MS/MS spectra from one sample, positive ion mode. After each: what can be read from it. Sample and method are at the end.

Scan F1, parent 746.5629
(87.0443,11) <C4H7O2+>
(89.0599,100) <C4H9O2+>
(131.0704,4)
(133.0861,68) <C6H13O3+>
(177.1124,17) <C8H17O4+>
(547.3333,9) <C24H51O13+>
Call: Tentative composition C37H80NO13+. Class: Organooxygen compounds. Elutes at 663 s.
Chance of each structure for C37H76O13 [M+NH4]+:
- 0.16 CCCCCCCCCCCCCOCCOCCOCCOCCOCCOCCOCCOCCOCCOCCOCCOCCO
- 0.06 CCCCCCCCCCCC(C)OCCOCCOCCOCCOCCOCCOCCOCCOCCOCCOCCOCCO (in silico)
- 0.78 something else

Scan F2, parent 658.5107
(87.0443,8) <C4H7O2+>
(89.0599,100) <C4H9O2+>
(131.0705,3)
(133.0861,72) <C6H13O3+>
(177.1124,19) <C8H17O4+>
(221.1386,3)
(459.2807,18) <C20H43O11+>
Call: Ion C33H72NO11+, likely [M+NH4]+ of C33H68O11; structure open. Class: Organooxygen compounds. Elutes at 665 s.
Chance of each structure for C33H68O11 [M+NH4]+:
- 0.23 C13-Alcohol-10-ethoxylate, CCCCCCCCCCCCCOCCOCCOCCOCCOCCOCCOCCOCCOCCOCCO
- 0.20 CCCCCCCCCCCC(C)OCCOCCOCCOCCOCCOCCOCCOCCOCCOCCO
- 0.05 CC(C)CCCCCCCCCCOCCOCCOCCOCCOCCOCCOCCOCCOCCOCCO
- 0.52 something else

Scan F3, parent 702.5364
(87.0443,10) <C4H7O2+>
(89.0599,100) <C4H9O2+>
(131.0704,4) <C6H11O3+>
(133.0861,86) <C6H13O3+>
(175.0968,3)
(177.1125,28) <C8H17O4+>
(221.1386,6) <C10H21O5+>
(503.3074,20) <C22H47O12+>
(702.5388,4) <precursor>
Call: Tentative composition C35H76NO12+. Elutes at 666 s.
Chance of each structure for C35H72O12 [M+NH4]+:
- 0.41 CCCCCCCCCCCCCOCCOCCOCCOCCOCCOCCOCCOCCOCCOCCOCCO
- 0.59 something else

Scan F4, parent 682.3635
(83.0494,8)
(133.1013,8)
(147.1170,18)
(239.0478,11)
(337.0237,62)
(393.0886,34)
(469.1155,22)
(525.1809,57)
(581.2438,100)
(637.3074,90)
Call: Low-mass fragments fit 147.1170 C11H15+, 133.1013 C10H13+, 83.0494 C5H7O+. Ranked ion formulas (unconfirmed): C35H58NO8P2+ (94% of fragment height). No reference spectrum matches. Elutes at 667 s.

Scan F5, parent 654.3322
(83.0493,6) <C5H7O+>
(147.1172,9) <C11H15+>
(239.0462,7) <C11H12O4P+>
(337.0240,32) <C11H15O8P2+>
(393.0869,18) <C15H23O8P2+>
(415.0383,4)
(469.1187,12) <C21H27O8P2+>
(525.1806,46) <C25H35O8P2+>
(581.2437,100) <C29H43O8P2+ (C4H11N lost)>
(637.3062,79) <C33H51O8P2+ (NH3 lost)>
Call: [M+NH4]+ of C33H50O8P2; best candidate, uncertain: CC(C)(C)c1ccc(OP2(=O)OCC3(CO2)COP(=O)(Oc2ccc(C(C)(C)C)cc2C(C)(C)C)OC3)c(C(C)(C)C)c1. Class: Organic phosphoric acids and derivatives. Elutes at 668 s.
Chance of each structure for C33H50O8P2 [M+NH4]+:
- 0.66 CC(C)(C)c1ccc(OP2(=O)OCC3(CO2)COP(=O)(Oc2ccc(C(C)(C)C)cc2C(C)(C)C)OC3)c(C(C)(C)C)c1
- 0.34 something else

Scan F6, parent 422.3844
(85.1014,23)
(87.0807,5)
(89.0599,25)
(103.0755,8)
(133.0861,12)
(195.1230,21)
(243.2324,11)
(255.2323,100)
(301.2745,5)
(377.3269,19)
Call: Ion C23H52NO5+, likely [M+NH4]+ of C23H48O5; structure open. Some main peaks are unassigned, so the spectrum may be mixed. Elutes at 668 s.

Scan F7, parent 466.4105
(85.1014,11) <C6H13+>
(89.0599,34)
(131.1070,4) <C7H15O2+>
(133.0861,20)
(239.1493,24) <C10H23O6+>
(255.2323,100) <C16H31O2+>
(257.2479,7)
(301.2747,3)
(421.3538,16) <C23H49O6+ (C2H7N lost)>
(466.4111,10) <precursor>
Call: Ion C25H56NO6+, likely [M+NH4]+ of C25H52O6; structure open. Elutes at 669 s.
Chance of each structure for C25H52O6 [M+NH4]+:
- 0.46 CCCCCCCCCCCCCCCOCCOCCOCCOCCOCCO
- 0.54 something else

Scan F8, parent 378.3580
(85.1014,31) <C6H13+>
(89.0599,100)
(90.0632,9)
(129.0184,18)
(131.1069,13) <C7H15O2+>
(151.0967,16) <C6H15O4+>
(185.0812,12)
(255.2325,12)
(257.2477,12)
(333.3011,14) <C19H41O4+ (C2H7N lost)>
Call: [M+NH4]+ of C21H44O4; a weak lead is 2-[2-(2-pentadecoxyethoxy)ethoxy]ethanol, CCCCCCCCCCCCCCCOCCOCCOCCO or something close to it. Class: Organooxygen compounds. Elutes at 670 s.
Chance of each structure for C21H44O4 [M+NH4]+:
- 0.28 2-[2-(2-pentadecoxyethoxy)ethoxy]ethanol, CCCCCCCCCCCCCCCOCCOCCOCCO
- 0.72 something else

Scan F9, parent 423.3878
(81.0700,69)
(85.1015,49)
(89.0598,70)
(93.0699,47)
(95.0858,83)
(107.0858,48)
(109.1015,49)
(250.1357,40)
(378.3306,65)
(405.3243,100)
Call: Tentative composition C23H52NO5+. What was isolated is the M+1 isotope of that ion. Elutes at 673 s.

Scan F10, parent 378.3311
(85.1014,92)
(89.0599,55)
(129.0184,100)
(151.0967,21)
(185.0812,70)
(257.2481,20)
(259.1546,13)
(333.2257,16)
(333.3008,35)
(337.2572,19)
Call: Tentative composition C21H45O5+. What was isolated is the M+1 isotope of that ion. Elutes at 674 s.

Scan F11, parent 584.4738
(85.1014,42) <C6H13+>
(89.0599,100) <C4H9O2+>
(97.1013,10) <C7H13+>
(111.1170,11) <C8H15+>
(117.0912,18) <C6H13O2+>
(133.0860,22) <C6H13O3+>
(177.1126,11) <C8H17O4+>
(213.2216,10) <C14H29O+>
(257.2479,26) <C16H33O2+>
(301.2743,21) <C18H37O3+>
Call: [M+NH4]+ of C30H62O9; a weak lead is CCCCCCCCOCCOCCOCCOCCOCCOCCOCCOCCOCCCCCC or something close to it. Class: Organooxygen compounds. Elutes at 674 s.

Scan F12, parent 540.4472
(85.1014,53) <C6H13+>
(89.0599,100)
(91.0575,28)
(97.1014,14) <C7H13+>
(117.0911,18) <C6H13O2+>
(133.0861,19)
(257.2478,22) <C16H33O2+>
(301.2742,26)
(357.0686,16)
(358.0689,18)
Call: [M+NH4]+ of C28H58O8; a weak lead is CCCCCCCCCCCCCCOCCOCCOCCOCCOCCOCCOCCO or something close to it. Elutes at 675 s.

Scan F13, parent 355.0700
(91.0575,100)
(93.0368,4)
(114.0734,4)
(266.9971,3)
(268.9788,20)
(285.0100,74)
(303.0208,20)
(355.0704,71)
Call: Likely siloxane background ion. Elutes at 676 s.

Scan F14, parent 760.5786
(87.0443,10) <C4H7O2+>
(89.0599,100) <C4H9O2+>
(131.0705,4)
(133.0861,67) <C6H13O3+>
(175.0971,3)
(177.1125,18) <C8H17O4+>
(547.3349,9) <C24H51O13+>
Call: Ion C38H82NO13+, likely [M+NH4]+ of C38H78O13; structure open. Class: Organooxygen compounds. Elutes at 676 s.
Chance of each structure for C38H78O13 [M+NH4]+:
- 0.36 CCCCCCCCCCCCCCOCCOCCOCCOCCOCCOCCOCCOCCOCCOCCOCCOCCO
- 0.03 CCCCCCCCCCCCC(C)OCCOCCOCCOCCOCCOCCOCCOCCOCCOCCOCCOCCO (in silico)
- 0.61 something else

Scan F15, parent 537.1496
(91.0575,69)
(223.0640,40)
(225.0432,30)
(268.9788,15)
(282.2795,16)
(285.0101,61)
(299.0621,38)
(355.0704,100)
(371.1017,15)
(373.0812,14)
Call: Likely siloxane background ion. Elutes at 677 s.

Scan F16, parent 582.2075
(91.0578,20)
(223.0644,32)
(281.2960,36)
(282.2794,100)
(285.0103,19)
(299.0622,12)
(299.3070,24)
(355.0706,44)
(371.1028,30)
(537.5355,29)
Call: Likely siloxane background ion. Elutes at 677 s.

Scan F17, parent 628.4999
(87.0443,6) <C4H7O2+>
(89.0599,100) <C4H9O2+>
(133.0861,73) <C6H13O3+>
(177.1124,19) <C8H17O4+>
(221.1389,4) <C10H21O5+>
(415.2546,24) <C18H39O10+>
Call: [M+NH4]+ of C32H66O10; a weak lead is CCCCCCCCCCCCCCOCCOCCOCCOCCOCCOCCOCCOCCOCCO or something close to it. Class: Organooxygen compounds. Elutes at 678 s.
Chance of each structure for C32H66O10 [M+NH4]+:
- 0.66 CCCCCCCCCCCCCCOCCOCCOCCOCCOCCOCCOCCOCCOCCO
- 0.34 something else

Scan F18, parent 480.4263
(85.1014,36) <C6H13+>
(89.0599,100)
(133.0862,54)
(239.1492,97) <C10H23O6+>
(257.2484,20) <C16H33O2+>
(269.2480,24)
(299.0618,21)
(301.2740,22)
(435.3702,30)
(480.4264,25) <precursor>
Call: [M+NH4]+ of C26H54O6; a weak lead is 2-[2-[2-[2-(2-hexadecoxyethoxy)ethoxy]ethoxy]ethoxy]ethanol, CCCCCCCCCCCCCCCCOCCOCCOCCOCCOCCO or something close to it. Class: Organooxygen compounds. Elutes at 680 s.
Chance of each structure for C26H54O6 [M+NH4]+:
- 0.27 2-[2-[2-[2-(2-hexadecoxyethoxy)ethoxy]ethoxy]ethoxy]ethanol, CCCCCCCCCCCCCCCCOCCOCCOCCOCCOCCO
- 0.73 something else

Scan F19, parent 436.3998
(85.1013,19) <C6H13+>
(89.0599,100)
(131.1068,22) <C7H15O2+>
(133.0860,16)
(154.1229,30) <C9H16NO+>
(155.1264,16)
(171.1494,23)
(195.1230,61) <C8H19O5+>
(257.2480,22)
(391.3422,32) <C22H47O5+ (C2H7N lost)>
Call: Tentative composition C24H54NO5+. Elutes at 681 s.

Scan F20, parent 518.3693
(81.0701,7) <C6H9+>
(95.0857,12) <C7H11+>
(101.0599,21) <C5H9O2+>
(109.1013,7) <C8H13+>
(115.0755,17) <C6H11O2+>
(159.0655,100) <C7H11O4+>
(201.1857,9) <C12H25O2+>
(241.2165,33) <C15H29O2+>
(255.2322,51) <C16H31O2+>
(381.3004,52) <C23H41O4+>
Call: Ion C27H52NO8+, likely [M+NH4]+ of C27H48O8; structure open. Elutes at 686 s.
Chance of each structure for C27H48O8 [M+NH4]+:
- 0.08 2,3-diacetyloxypropyl 12-acetyloxyoctadecanoate, CCCCCCC(CCCCCCCCCCC(=O)OCC(COC(C)=O)OC(C)=O)OC(C)=O
- 0.04 2,3-diacetyloxypropyl 9-acetyloxyoctadecanoate, CCCCCCCCCC(CCCCCCCC(=O)OCC(COC(C)=O)OC(C)=O)OC(C)=O
- 0.88 something else

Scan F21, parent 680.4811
(327.0782,8) <C18H16O4P+>
(383.1414,28) <C22H24O4P+>
(439.2038,53) <C26H32O4P+>
(495.2667,100) <C30H40O4P+>
(551.3290,51) <C34H48O4P+>
(607.3915,54) <C38H56O4P+ (C4H11N lost)>
(663.4548,35) <C42H64O4P+ (NH3 lost)>
Call: [M+NH4]+ of C42H63O4P, probably Tris(2,4-di-tert-butylphenyl)phosphate, CC(C)(C)c1ccc(OP(=O)(Oc2ccc(C(C)(C)C)cc2C(C)(C)C)Oc2ccc(C(C)(C)C)cc2C(C)(C)C)c(C(C)(C)C)c1. Class: Organic phosphoric acids and derivatives. Elutes at 689 s.
Chance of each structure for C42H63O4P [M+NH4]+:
- 0.84 Tris(2,4-di-tert-butylphenyl)phosphate, CC(C)(C)c1ccc(OP(=O)(Oc2ccc(C(C)(C)C)cc2C(C)(C)C)Oc2ccc(C(C)(C)C)cc2C(C)(C)C)c(C(C)(C)C)c1
- 0.16 something else

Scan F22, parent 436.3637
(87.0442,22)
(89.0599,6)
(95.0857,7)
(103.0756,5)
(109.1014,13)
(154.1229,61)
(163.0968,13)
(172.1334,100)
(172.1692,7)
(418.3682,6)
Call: Ranked ion formulas (unconfirmed): C23H50NO6+ (96% of fragment height). If C23H50NO6+: assigned ions: 172.1692 C10H22NO+, 172.1334 C9H18NO2+, 163.0968 C7H15O4+, 154.1229 C9H16NO+, 109.1014 C8H13+, 103.0756 C5H11O2+, 95.0857 C7H11+, 87.0442 C4H7O2+. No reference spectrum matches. Elutes at 694 s.

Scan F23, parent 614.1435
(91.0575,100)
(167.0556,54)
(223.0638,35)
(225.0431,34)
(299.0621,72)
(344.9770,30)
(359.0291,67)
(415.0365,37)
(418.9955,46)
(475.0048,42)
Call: Likely siloxane background ion. Elutes at 695 s.

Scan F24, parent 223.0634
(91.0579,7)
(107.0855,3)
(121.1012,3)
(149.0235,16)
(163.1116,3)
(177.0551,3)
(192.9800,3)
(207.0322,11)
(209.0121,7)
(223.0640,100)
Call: Low-mass fragments fit 107.0855 C8H11+. Formula: undetermined. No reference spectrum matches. Elutes at 697 s.

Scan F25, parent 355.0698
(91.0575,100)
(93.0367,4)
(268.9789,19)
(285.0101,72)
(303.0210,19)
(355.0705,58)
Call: Likely siloxane background ion. Elutes at 697 s.

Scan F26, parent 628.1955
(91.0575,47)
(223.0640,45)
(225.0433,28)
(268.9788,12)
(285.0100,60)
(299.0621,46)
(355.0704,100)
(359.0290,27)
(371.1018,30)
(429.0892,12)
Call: Likely siloxane background ion. Elutes at 698 s.

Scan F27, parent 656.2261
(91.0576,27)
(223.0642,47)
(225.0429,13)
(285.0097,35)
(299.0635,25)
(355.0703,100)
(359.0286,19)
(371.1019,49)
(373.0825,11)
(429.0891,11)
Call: Likely siloxane background ion. Elutes at 698 s.

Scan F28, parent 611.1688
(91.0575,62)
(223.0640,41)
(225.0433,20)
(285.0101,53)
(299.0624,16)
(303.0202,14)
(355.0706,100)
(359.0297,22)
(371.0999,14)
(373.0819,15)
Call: Likely siloxane background ion. Elutes at 698 s.

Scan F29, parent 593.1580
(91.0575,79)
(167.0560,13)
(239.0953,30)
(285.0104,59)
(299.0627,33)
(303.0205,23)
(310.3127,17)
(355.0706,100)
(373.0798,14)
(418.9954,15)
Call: Likely siloxane background ion. Elutes at 699 s.

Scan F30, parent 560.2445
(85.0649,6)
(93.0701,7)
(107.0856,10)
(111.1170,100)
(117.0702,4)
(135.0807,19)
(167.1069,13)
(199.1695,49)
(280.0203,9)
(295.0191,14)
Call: Low-mass fragments fit 167.1069 C10H15O2+, 135.0807 C9H11O+, 111.1170 C8H15+, 107.0856 C8H11+, 93.0701 C7H9+, 85.0649 C5H9O+. Ranked ion formulas (unconfirmed): C24H38N3O12+ (93% of fragment height). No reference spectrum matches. Elutes at 699 s.

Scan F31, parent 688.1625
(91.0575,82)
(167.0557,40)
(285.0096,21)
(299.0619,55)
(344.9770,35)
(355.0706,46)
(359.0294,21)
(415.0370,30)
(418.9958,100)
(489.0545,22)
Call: Likely siloxane background ion. Elutes at 701 s.

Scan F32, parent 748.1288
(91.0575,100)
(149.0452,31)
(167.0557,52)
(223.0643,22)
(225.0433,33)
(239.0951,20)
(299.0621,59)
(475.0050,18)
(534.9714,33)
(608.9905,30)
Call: Likely siloxane background ion. Elutes at 702 s.

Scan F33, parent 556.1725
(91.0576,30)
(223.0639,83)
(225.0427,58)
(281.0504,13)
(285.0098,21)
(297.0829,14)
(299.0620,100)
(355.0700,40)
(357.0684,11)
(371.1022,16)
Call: Formula: undetermined. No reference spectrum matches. Elutes at 703 s.

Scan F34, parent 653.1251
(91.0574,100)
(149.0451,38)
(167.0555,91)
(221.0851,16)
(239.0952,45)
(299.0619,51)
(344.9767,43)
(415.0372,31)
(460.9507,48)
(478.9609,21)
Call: Likely siloxane background ion. Elutes at 704 s.

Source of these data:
Source given for the study: environmental samples
Mass spectrometer: Q Exactive
Study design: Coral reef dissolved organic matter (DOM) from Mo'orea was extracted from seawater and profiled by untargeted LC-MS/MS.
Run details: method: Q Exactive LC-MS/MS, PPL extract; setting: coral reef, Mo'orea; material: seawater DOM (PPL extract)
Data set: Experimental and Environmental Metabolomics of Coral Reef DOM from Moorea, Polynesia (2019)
